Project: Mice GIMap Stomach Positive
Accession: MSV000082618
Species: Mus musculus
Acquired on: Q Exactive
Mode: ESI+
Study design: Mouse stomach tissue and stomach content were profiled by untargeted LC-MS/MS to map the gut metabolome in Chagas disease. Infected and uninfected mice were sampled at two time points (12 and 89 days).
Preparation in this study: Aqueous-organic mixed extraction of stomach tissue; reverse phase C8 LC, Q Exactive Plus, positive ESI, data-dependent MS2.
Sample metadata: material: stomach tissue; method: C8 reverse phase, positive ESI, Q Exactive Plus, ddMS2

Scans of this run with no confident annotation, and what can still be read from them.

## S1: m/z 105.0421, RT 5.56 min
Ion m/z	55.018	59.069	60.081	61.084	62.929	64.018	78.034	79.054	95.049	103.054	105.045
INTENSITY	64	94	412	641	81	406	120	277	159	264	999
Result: The ion is C4H6N2Na+. Another ion of the same compound would help confirm this.

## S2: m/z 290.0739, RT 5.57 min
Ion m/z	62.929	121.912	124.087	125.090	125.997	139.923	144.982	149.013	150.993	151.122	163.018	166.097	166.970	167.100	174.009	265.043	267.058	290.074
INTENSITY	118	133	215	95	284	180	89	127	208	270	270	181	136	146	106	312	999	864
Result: Small ions: 166.097 C8H12N3O+, 124.087 C6H10N3+. No formula scored well. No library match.

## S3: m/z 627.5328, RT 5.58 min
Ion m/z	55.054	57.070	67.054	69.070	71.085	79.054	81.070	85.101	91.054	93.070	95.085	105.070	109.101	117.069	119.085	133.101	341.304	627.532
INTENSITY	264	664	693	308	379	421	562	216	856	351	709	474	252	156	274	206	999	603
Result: Ion formula probably C41H71O4+. Estimated probability 0.51.
Peak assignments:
- 55.054 = C4H7+
- 57.070 = C4H9+
- 67.054 = C5H7+
- 69.070 = C5H9+
- 71.085 = C5H11+
- 79.054 = C6H7+
- 81.070 = C6H9+
- 85.101 = C6H13+
- 91.054 = C7H7+
- 93.070 = C7H9+
- 95.085 = C7H11+
- 105.070 = C8H9+
- 109.101 = C8H13+
- 117.069 = C9H9+
- 119.085 = C9H11+
- 133.101 = C10H13+
- 341.304 = C21H41O3+
- 627.532 = C41H71O4+ precursor

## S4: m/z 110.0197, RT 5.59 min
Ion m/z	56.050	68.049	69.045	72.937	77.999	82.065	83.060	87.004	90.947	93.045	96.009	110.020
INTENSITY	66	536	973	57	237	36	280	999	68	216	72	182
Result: No formula scored well. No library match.

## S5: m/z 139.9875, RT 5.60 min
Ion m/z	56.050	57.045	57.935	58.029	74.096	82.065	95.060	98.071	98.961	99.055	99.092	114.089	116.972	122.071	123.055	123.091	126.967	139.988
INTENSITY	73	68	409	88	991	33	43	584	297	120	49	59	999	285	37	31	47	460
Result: Likely nickel adduct ion: NiC4H6N2+. Estimated probability 0.60.

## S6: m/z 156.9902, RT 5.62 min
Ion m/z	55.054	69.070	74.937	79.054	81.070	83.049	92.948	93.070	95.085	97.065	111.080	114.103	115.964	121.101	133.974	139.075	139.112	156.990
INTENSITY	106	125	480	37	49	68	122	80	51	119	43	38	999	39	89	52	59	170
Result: Likely inorganic or metal-containing ion. Estimated probability 0.80.

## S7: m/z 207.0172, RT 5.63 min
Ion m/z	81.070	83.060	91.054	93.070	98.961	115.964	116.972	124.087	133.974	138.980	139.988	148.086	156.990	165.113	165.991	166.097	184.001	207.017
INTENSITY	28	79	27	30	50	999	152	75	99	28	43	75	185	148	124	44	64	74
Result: Likely inorganic or metal-containing ion. This scan alone may not settle the call. Estimated probability 0.78.

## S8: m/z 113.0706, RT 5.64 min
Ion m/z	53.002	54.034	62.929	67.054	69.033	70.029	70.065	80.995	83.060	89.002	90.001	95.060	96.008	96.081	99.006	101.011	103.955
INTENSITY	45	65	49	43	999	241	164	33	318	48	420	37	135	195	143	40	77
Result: Ion formula probably C5H9N2O+. Estimated probability 0.66.
Peak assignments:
- 53.002 = C3HO+ loss of C2H8N2
- 54.034 = C3H4N+ loss of C2H5NO
- 69.033 = C4H5O+ loss of CH4N2
- 70.029 = C3H4NO+ loss of C2H5N
- 70.065 = C4H8N+ loss of HNCO
- 83.060 = C4H7N2+ loss of CH2O

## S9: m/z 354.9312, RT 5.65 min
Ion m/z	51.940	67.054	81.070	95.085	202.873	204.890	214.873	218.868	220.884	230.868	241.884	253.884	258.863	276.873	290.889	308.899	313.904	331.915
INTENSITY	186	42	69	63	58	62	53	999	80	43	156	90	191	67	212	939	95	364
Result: Likely inorganic or metal-containing ion. Estimated probability 0.80.

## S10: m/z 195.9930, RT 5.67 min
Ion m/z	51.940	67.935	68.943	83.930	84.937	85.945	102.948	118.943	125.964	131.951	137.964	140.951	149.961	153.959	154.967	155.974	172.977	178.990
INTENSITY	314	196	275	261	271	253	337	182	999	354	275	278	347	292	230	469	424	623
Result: Likely inorganic or metal-containing ion. Estimated probability 0.80.

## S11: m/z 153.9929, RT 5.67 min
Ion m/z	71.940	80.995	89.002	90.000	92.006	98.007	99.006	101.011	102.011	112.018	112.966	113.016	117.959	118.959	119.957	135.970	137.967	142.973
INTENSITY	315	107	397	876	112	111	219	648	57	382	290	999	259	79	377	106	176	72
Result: Likely iron adduct ion: FeC3H6N4+. This scan alone may not settle the call. Estimated probability 0.90.

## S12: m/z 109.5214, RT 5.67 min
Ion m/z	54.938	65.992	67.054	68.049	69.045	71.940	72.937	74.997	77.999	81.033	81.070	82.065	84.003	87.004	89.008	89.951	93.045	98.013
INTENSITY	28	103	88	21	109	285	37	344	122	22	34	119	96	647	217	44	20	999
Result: No formula scored well. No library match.

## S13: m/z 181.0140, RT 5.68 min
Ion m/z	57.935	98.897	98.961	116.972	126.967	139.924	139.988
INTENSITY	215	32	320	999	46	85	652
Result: Likely inorganic or metal-containing ion. Estimated probability 0.80.

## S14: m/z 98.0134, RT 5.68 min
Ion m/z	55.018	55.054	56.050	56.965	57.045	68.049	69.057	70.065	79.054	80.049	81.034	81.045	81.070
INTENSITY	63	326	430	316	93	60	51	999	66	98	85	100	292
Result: No formula scored well. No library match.

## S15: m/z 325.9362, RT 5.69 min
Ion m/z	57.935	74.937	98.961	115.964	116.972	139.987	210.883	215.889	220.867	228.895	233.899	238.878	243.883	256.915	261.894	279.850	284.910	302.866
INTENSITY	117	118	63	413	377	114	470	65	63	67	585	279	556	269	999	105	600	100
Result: Likely inorganic or metal-containing ion. Estimated probability 0.80.

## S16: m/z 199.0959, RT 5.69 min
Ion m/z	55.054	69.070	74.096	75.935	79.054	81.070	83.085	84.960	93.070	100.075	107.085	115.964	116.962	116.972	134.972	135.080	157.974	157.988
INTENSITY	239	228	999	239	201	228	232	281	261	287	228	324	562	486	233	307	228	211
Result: C10H15O4+; most likely C10H14O4 as [M+H]+. No structure assigned. Some main peaks are unassigned, so the spectrum may be mixed.

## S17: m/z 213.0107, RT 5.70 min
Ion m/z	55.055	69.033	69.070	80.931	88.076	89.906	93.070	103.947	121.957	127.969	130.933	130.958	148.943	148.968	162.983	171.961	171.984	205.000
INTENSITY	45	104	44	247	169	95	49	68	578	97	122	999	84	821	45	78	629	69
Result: Likely inorganic or metal-containing ion. This scan alone may not settle the call. Estimated probability 0.78.

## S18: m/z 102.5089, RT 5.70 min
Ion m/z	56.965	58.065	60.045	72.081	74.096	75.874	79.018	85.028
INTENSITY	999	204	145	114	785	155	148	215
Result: No formula scored well. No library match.

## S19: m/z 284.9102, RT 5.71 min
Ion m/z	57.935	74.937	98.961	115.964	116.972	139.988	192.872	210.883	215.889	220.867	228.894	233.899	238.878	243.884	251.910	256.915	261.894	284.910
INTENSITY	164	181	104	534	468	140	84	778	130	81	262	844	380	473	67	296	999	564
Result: Likely inorganic or metal-containing ion. Estimated probability 0.80.

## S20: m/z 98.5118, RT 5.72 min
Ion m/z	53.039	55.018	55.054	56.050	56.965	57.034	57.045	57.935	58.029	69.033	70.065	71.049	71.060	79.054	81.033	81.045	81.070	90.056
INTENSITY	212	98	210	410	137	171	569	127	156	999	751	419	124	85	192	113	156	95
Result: No formula scored well. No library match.

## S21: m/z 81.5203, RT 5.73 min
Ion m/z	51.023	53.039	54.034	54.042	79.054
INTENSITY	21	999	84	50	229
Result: No formula scored well. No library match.

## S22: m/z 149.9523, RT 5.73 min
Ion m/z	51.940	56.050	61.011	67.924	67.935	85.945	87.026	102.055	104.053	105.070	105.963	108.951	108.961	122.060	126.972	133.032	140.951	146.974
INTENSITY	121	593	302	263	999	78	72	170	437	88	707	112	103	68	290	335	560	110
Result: Likely inorganic or metal-containing ion. This scan alone may not settle the call. Estimated probability 0.78.

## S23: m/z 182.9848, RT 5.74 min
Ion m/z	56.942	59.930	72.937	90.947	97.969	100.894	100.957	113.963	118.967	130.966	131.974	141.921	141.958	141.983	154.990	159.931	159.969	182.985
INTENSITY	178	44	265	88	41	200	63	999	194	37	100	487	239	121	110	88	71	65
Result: Likely inorganic or metal-containing ion. Estimated probability 0.80.

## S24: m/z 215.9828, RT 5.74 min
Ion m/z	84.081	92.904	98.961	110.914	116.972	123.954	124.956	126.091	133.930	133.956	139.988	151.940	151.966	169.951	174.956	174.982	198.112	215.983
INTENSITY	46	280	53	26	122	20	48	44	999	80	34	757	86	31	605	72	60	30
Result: Likely inorganic or metal-containing ion. Estimated probability 0.80.

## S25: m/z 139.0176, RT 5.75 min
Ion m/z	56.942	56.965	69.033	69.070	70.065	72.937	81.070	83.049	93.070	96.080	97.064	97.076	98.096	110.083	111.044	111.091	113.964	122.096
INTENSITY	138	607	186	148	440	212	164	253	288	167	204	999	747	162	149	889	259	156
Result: Likely inorganic or metal-containing ion. This scan alone may not settle the call. Estimated probability 0.78.
